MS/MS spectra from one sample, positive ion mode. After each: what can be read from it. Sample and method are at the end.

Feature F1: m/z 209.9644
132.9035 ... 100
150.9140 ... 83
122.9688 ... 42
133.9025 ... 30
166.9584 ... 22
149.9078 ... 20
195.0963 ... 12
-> Likely inorganic or metal-containing ion. This scan alone may not settle the call. Confidence 0.78. RT = 93 s Energy setting: 15.

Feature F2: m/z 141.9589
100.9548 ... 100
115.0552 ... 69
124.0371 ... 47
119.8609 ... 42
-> Likely inorganic or metal-containing ion. This scan alone may not settle the call. Confidence 0.78. RT = 94 s Energy setting: 15.

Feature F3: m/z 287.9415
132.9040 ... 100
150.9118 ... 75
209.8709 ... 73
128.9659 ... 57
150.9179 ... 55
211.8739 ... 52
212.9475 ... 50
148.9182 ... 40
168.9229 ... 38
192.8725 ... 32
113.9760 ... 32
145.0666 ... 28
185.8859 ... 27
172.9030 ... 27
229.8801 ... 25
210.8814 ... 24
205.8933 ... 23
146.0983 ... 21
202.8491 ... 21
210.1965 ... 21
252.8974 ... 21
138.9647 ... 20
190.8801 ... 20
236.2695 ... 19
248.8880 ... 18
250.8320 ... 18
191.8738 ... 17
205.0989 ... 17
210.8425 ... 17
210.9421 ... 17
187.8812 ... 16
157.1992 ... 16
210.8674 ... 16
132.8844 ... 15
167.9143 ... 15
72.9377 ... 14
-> Formula: undetermined. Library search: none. RT = 97 s Energy setting: 15.

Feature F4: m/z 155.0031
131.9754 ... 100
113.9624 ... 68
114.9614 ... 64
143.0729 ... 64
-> Likely inorganic or metal-containing ion. This scan alone may not settle the call. Confidence 0.78. RT = 100 s Energy setting: 15.

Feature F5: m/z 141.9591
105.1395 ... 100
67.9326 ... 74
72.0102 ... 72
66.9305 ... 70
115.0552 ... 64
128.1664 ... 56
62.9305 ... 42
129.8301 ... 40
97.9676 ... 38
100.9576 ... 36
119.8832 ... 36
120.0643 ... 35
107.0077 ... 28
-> Likely inorganic or metal-containing ion. This scan alone may not settle the call. Confidence 0.78. RT = 102 s Energy setting: 15.

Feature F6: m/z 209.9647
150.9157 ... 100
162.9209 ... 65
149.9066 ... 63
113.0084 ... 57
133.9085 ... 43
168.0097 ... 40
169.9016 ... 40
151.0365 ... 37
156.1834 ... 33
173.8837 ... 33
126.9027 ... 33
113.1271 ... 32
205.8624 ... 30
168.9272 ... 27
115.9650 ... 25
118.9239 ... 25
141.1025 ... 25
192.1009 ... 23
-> Likely inorganic or metal-containing ion. This scan alone may not settle the call. Confidence 0.78. RT = 109 s Energy setting: 15.

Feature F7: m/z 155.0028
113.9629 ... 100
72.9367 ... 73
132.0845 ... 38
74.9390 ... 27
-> Likely inorganic or metal-containing ion. Confidence 0.80. RT = 118 s Energy setting: 15.

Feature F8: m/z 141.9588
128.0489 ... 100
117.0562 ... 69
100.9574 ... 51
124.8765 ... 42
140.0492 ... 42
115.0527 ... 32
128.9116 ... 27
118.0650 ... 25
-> Likely inorganic or metal-containing ion. This scan alone may not settle the call. Confidence 0.76. RT = 119 s Energy setting: 15.

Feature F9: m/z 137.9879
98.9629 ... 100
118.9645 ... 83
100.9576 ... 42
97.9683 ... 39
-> Likely inorganic or metal-containing ion. This scan alone may not settle the call. Confidence 0.78. RT = 134 s Energy setting: 15.

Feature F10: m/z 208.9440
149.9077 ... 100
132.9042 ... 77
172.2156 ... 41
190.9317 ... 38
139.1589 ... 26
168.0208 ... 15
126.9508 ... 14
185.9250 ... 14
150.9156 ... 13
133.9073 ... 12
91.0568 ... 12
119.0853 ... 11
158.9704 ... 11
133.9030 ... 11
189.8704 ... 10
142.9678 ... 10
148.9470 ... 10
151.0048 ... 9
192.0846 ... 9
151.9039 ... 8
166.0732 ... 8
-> Likely inorganic or metal-containing ion. This scan alone may not settle the call. Confidence 0.78. The spectrum may be mixed. RT = 145 s Energy setting: 15.

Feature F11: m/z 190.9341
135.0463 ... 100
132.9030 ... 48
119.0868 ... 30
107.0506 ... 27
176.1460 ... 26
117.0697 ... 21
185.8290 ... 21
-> Formula: undetermined. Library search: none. RT = 149 s Energy setting: 15.

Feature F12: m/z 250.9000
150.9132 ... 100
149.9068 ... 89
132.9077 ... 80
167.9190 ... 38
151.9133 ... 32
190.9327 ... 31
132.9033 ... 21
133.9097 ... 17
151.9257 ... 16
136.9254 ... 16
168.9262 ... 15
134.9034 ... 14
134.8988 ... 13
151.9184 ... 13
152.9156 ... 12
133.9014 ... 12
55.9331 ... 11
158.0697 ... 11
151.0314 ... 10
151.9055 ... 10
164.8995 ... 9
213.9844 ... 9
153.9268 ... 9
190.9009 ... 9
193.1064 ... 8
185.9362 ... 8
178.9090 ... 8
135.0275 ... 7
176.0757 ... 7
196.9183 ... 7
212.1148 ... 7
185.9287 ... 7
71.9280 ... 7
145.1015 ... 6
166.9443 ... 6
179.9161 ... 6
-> Likely inorganic or metal-containing ion. This scan alone may not settle the call. Confidence 0.78. The spectrum may be mixed. RT = 154 s Energy setting: 15.

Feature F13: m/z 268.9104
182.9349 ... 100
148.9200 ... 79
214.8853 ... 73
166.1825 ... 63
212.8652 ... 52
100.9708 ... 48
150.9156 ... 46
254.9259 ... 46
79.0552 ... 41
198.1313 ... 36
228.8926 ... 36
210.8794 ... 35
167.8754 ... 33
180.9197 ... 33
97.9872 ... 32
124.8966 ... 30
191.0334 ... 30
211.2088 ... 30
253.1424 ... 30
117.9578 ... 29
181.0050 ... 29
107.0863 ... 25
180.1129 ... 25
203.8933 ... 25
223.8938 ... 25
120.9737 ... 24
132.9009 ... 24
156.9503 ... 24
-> Formula: undetermined. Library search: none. RT = 159 s Energy setting: 15.

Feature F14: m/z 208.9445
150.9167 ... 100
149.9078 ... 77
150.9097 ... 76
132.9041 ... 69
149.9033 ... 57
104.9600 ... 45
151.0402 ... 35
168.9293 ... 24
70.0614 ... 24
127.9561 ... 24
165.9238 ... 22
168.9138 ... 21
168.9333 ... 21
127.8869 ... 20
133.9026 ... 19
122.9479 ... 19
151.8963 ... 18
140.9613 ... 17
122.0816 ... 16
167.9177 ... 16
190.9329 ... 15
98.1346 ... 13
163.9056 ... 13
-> Likely inorganic or metal-containing ion. This scan alone may not settle the call. Confidence 0.78. RT = 160 s Energy setting: 15.

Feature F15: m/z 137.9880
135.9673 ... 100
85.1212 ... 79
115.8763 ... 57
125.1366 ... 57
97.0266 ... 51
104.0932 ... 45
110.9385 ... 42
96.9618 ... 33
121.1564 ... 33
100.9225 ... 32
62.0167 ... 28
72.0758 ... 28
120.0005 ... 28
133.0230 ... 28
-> Likely inorganic or metal-containing ion. This scan alone may not settle the call. Confidence 0.78. RT = 163 s Energy setting: 15.

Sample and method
Instrument: Waters SYNAPT G2-S
